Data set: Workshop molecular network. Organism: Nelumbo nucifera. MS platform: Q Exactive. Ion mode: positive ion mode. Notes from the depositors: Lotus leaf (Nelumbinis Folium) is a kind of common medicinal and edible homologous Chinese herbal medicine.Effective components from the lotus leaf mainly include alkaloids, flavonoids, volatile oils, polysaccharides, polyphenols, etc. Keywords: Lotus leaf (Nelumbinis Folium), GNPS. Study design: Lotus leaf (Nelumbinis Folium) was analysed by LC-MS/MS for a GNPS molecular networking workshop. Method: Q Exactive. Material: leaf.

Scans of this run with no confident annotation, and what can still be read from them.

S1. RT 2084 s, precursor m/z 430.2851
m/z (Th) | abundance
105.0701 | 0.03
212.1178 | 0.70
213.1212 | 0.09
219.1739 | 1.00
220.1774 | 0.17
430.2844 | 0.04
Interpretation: Best ion formula, uncertain: C28H36N3O+. Estimated probability 0.63.
Structure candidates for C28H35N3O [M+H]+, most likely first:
- 0.13 CC(C)(C)c1cc(CNC(=Nc2ccccc2)Nc2ccccc2)cc(C(C)(C)C)c1O (in silico)
- 0.87 something else
Peak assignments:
- m/z 430.2844 C28H36N3O+ precursor
- m/z 219.1739 C15H23O+
- m/z 212.1178 C13H14N3+

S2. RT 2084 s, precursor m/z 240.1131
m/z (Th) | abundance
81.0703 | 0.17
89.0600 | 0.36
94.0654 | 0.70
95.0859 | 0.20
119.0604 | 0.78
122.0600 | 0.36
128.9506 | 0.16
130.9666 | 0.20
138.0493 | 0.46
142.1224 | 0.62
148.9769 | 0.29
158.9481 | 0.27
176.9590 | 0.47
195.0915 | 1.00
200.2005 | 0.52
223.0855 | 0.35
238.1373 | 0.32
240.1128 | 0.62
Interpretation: Likely formula C14H13N3O ([M+H]+, ion C14H14N3O+).

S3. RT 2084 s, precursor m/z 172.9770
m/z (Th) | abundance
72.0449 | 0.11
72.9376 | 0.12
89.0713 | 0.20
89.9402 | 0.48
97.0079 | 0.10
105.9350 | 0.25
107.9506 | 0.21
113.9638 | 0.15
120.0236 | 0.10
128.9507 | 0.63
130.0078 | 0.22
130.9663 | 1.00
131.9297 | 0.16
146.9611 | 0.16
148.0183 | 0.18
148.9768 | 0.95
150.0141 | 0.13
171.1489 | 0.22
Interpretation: Reads as inorganic or metal-containing ion. Estimated probability 0.80.

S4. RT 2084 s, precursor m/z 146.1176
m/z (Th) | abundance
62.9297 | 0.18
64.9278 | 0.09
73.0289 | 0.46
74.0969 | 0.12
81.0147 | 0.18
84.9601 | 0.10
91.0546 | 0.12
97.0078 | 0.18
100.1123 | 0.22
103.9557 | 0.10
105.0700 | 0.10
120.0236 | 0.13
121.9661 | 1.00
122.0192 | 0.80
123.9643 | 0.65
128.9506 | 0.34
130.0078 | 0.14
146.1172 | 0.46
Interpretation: Best ion formula, uncertain: C7H16NO2+. Some main peaks are unassigned, so the spectrum may be mixed.

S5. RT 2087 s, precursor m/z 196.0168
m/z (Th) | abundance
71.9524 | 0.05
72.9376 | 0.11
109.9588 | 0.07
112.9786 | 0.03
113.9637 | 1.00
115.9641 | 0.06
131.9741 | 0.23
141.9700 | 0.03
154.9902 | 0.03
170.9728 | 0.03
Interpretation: Reads as inorganic or metal-containing ion. Estimated probability 0.80.

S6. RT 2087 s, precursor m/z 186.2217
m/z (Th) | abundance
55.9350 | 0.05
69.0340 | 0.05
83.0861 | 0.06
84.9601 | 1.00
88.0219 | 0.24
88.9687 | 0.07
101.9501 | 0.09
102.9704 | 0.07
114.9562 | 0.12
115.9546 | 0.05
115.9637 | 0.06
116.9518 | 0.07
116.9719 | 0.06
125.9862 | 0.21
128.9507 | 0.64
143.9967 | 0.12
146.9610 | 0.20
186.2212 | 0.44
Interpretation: Ion formula C12H28N+; adduct and structure open. May be an in-source fragment. Some main peaks are unassigned, so the spectrum may be mixed.

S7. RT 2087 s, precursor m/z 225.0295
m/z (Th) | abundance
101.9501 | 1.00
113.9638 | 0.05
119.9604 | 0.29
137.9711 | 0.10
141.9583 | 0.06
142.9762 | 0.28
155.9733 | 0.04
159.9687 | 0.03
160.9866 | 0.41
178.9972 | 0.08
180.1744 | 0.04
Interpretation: Reads as inorganic or metal-containing ion. Estimated probability 0.80.

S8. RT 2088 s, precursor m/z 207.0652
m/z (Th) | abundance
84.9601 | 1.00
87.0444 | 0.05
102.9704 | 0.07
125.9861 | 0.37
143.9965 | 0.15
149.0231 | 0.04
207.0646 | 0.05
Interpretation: Reads as calcium adduct ion (CaC5H15N2O4+). Estimated probability 0.91.

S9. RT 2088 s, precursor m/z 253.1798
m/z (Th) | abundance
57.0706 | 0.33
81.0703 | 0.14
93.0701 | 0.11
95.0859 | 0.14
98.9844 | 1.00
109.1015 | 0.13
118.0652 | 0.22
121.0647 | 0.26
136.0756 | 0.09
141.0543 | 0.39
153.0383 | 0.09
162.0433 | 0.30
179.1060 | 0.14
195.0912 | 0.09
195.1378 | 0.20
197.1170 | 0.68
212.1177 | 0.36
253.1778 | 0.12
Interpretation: Likely formula C15H24O3 ([M+H]+, ion C15H25O3+). Estimated probability 0.90.
Peak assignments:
- m/z 253.1778 C15H25O3+ precursor
- m/z 197.1170 C11H17O3+ (C4H8 lost)
- m/z 195.1378 C12H19O2+ (C3H6O lost)
- m/z 179.1060 C11H15O2+ (C4H10O lost)
- m/z 141.0543 C7H9O3+ (C8H16 lost)
- m/z 121.0647 C8H9O+ (C7H16O2 lost)
- m/z 109.1015 C8H13+ (C7H12O3 lost)
- m/z 95.0859 C7H11+ (C8H14O3 lost)
- m/z 93.0701 C7H9+ (C8H16O3 lost)
- m/z 81.0703 C6H9+ (C9H16O3 lost)
- m/z 57.0706 C4H9+ (C11H16O3 lost)

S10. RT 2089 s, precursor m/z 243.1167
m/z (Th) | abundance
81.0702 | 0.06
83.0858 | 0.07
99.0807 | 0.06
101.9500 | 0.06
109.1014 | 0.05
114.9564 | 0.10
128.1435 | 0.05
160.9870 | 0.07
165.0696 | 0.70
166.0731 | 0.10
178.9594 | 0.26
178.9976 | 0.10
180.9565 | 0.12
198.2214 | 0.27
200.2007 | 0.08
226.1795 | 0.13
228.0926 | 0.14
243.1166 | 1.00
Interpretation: Best ion formula, uncertain: C19H15+.

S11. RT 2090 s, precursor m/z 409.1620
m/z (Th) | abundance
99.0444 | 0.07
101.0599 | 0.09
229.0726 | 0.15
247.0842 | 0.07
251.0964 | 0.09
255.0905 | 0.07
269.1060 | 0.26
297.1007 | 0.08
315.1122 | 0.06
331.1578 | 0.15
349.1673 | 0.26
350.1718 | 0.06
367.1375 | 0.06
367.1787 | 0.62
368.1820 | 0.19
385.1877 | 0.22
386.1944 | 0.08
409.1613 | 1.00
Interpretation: Ion formula C22H26NaO6+; adduct and structure open. This ion alone may not settle the call. Some main peaks are unassigned, so the spectrum may be mixed.

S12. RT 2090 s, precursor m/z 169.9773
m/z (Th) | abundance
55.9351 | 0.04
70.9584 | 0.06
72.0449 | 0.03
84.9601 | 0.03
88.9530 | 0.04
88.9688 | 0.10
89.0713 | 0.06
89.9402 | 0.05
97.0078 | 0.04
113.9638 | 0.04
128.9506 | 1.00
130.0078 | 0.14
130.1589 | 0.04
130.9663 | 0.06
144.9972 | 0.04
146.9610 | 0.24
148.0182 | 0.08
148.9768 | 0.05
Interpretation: Reads as inorganic or metal-containing ion. Estimated probability 0.80.

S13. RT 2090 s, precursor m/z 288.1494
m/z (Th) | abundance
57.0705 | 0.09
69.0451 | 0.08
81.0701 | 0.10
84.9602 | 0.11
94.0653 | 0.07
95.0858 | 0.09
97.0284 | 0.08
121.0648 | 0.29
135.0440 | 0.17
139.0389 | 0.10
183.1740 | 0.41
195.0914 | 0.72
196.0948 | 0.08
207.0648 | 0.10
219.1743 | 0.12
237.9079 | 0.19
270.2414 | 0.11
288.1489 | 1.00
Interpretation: Likely formula C19H17N3 ([M+H]+, ion C19H18N3+).

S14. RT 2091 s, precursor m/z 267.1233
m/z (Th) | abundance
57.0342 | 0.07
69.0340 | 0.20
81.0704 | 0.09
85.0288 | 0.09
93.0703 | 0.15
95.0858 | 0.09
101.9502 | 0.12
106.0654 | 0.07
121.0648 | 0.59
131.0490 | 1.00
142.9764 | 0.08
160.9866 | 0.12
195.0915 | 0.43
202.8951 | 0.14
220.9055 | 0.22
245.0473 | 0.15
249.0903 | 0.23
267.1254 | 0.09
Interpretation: Ranked ion formulas (unconfirmed): C15H15N4O+ (score 0.66, explains 66%). Top candidate: [M+H]+ of C15H14N4O. Assuming C15H15N4O+: fragment formulas: 195.0915 C13H11N2+, 131.0490 C9H7O+, 121.0648 C8H9O+, 106.0654 C7H8N+, 95.0858 C7H11+, 93.0703 C7H9+, 81.0704 C6H9+, 69.0340 C4H5O+, 57.0342 C3H5O+.

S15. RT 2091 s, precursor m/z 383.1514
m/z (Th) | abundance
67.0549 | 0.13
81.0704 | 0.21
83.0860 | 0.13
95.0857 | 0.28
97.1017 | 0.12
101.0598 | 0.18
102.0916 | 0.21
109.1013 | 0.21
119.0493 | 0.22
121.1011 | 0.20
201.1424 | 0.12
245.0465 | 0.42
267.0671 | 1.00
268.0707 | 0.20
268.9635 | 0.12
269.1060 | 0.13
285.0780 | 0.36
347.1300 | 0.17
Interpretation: Neutral losses: 2 H2O to 347.1300. Small ions: 121.1011 C9H13+, 109.1013 C8H13+, 102.0916 C5H12NO+, 101.0598 C5H9O2+, 97.1017 C7H13+, 95.0857 C7H11+, 83.0860 C6H11+, 81.0704 C6H9+.

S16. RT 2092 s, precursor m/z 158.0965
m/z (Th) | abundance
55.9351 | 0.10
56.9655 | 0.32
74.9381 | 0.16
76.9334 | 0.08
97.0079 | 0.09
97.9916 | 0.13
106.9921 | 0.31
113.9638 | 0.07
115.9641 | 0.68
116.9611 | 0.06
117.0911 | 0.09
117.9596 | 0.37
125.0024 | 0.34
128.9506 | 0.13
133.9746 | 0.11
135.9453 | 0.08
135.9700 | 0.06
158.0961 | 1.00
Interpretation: Unassigned.

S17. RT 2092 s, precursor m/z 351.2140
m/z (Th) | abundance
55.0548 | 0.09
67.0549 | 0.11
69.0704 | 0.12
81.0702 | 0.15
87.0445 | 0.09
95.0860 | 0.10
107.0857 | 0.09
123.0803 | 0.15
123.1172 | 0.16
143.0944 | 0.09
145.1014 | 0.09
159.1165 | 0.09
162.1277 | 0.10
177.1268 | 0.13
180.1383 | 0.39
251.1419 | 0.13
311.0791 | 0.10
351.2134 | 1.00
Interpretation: Best ion formula, uncertain: C18H32NaO5+. The call may need more than this one scan. Estimated probability 0.64.
Peak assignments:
- m/z 351.2134 C18H32NaO5+ precursor
- m/z 177.1268 C12H17O+ (C6H15NaO4 lost)
- m/z 159.1165 C12H15+ (C6H17NaO5 lost)
- m/z 145.1014 C11H13+
- m/z 123.1172 C9H15+
- m/z 123.0803 C8H11O+
- m/z 107.0857 C8H11+
- m/z 95.0860 C7H11+
- m/z 87.0445 C4H7O2+
- m/z 81.0702 C6H9+
- m/z 69.0704 C5H9+
- m/z 67.0549 C5H7+
- m/z 55.0548 C4H7+

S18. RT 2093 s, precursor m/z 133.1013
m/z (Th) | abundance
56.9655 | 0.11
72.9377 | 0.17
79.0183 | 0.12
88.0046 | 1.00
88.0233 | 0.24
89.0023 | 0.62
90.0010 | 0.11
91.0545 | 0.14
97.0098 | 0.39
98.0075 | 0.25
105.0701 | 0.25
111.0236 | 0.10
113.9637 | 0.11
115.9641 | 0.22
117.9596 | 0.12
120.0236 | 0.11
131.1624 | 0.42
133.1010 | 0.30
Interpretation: Best ion formula, uncertain: C10H13+. May be an in-source fragment. Some main peaks are unassigned, so the spectrum may be mixed.

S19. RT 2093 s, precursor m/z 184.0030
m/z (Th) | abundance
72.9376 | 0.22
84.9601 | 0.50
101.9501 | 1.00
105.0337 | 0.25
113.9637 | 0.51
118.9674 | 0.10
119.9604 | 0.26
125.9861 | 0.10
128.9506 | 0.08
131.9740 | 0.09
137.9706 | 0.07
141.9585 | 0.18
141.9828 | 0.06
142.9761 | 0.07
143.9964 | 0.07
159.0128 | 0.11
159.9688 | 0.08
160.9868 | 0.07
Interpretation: Reads as inorganic or metal-containing ion. Estimated probability 0.80.

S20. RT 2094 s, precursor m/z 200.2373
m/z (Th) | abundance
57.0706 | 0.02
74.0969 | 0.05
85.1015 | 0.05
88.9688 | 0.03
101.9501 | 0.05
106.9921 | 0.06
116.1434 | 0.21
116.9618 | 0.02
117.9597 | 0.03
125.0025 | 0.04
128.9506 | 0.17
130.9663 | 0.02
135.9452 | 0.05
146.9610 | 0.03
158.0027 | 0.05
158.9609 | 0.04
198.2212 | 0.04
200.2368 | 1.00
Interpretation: Ion formula C13H30N+; adduct and structure open.

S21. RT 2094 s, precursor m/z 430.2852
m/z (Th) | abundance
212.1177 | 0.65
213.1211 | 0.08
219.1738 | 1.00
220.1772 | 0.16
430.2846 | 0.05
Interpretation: Best ion formula, uncertain: C28H36N3O+. Estimated probability 0.63.
Structure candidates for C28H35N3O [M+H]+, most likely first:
- 0.13 CC(C)(C)c1cc(CNC(=Nc2ccccc2)Nc2ccccc2)cc(C(C)(C)C)c1O (in silico)
- 0.87 something else
Peak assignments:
- m/z 430.2846 C28H36N3O+ precursor
- m/z 219.1738 C15H23O+
- m/z 212.1177 C13H14N3+

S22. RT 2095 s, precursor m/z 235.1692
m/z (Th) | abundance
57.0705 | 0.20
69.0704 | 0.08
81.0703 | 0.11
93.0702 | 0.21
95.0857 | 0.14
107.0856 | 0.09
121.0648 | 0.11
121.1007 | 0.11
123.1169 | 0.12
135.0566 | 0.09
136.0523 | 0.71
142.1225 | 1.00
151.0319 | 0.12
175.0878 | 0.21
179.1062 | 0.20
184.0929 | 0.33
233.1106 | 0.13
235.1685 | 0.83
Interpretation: Likely formula C15H22O2 ([M+H]+, ion C15H23O2+). Estimated probability 0.77.
Peak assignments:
- m/z 235.1685 C15H23O2+ precursor
- m/z 179.1062 C11H15O2+ (C4H8 lost)
- m/z 136.0523 C8H8O2+•
- m/z 123.1169 C9H15+ (C6H8O2 lost)
- m/z 121.1007 C9H13+ (C6H10O2 lost)
- m/z 121.0648 C8H9O+ (C7H14O lost)
- m/z 107.0856 C8H11+ (C7H12O2 lost)
- m/z 95.0857 C7H11+ (C8H12O2 lost)
- m/z 93.0702 C7H9+ (C8H14O2 lost)
- m/z 81.0703 C6H9+ (C9H14O2 lost)
- m/z 69.0704 C5H9+ (C10H14O2 lost)
- m/z 57.0705 C4H9+ (C11H14O2 lost)

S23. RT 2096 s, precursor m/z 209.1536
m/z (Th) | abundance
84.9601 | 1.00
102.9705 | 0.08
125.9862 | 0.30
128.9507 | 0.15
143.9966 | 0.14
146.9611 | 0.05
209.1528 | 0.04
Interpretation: Best ion formula, uncertain: C13H21O2+. The call may need more than this one scan. Some main peaks are unassigned, so the spectrum may be mixed.

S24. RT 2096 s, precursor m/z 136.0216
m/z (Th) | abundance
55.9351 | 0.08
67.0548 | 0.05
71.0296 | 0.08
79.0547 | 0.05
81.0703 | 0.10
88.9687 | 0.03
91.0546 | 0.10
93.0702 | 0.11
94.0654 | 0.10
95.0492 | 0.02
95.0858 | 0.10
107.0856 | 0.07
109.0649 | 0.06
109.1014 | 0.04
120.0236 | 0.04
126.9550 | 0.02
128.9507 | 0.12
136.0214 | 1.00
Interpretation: Not annotated.

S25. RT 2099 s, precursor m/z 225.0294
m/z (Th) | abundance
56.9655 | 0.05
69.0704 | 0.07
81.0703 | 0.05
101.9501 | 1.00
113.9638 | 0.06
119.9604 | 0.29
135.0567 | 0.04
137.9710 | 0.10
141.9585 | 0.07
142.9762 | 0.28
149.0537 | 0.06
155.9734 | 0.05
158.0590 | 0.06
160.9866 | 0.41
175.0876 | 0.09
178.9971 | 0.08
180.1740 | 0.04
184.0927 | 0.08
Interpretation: Reads as inorganic or metal-containing ion. Estimated probability 0.80.
